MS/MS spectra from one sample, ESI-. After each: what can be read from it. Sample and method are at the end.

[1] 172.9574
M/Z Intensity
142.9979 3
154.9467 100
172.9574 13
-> Likely inorganic or metal-containing ion. RT = 7.0 min Collision energy 30.

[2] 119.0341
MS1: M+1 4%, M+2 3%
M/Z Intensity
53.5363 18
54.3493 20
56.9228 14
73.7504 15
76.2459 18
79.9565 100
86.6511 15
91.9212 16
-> Likely inorganic or metal-containing ion. A better scan would help confirm this. RT = 7.0 min Collision energy 30.

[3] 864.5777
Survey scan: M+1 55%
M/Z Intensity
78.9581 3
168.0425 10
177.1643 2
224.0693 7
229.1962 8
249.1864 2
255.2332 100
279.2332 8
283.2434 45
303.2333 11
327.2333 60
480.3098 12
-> The ion is C48H83NO10P-. RT = 7.0 min Collision energy 30.

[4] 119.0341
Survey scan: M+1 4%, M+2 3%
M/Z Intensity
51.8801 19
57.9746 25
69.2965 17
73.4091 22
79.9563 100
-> Likely inorganic or metal-containing ion. A better scan would help confirm this. RT = 7.1 min Collision energy 30.

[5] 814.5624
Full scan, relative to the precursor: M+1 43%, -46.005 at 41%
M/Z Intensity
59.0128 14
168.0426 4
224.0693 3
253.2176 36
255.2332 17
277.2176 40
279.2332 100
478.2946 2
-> Best ion formula, uncertain: C44H81NO10P-. Likely class: Glycerophospholipids. RT = 7.1 min Collision energy 30.
Fragment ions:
- 168.0426 C4H11NO4P-
- 59.0128 C2H3O2-

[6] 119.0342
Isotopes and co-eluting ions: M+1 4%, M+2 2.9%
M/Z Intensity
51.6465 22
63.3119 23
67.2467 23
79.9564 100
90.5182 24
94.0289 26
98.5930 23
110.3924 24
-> Likely inorganic or metal-containing ion. A better scan would help confirm this. RT = 7.1 min Collision energy 30.

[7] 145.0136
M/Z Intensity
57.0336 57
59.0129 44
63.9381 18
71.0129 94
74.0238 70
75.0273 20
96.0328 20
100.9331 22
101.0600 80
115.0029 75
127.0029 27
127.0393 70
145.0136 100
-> Best ion formula, uncertain: C5H5O5-. The spectrum may be mixed. RT = 7.1 min Collision energy 30.

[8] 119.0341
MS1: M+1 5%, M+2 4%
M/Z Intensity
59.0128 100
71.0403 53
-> Likely inorganic or metal-containing ion. A better scan would help confirm this. RT = 7.2 min Collision energy 30.

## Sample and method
Organism or sample type: Mus musculus
Mass spectrometer: Thermo Q Exactive HF-X Orbitrap
This injection: material: Liver; treatment: fed (control); method: HILIC negative mode; extract: acetonitrile/methanol/water 4/4/2; genotype: wild type; chromatography: HILIC; Merck ZIC-HILIC (2.1x100 mm, 3.5 μm)
Study: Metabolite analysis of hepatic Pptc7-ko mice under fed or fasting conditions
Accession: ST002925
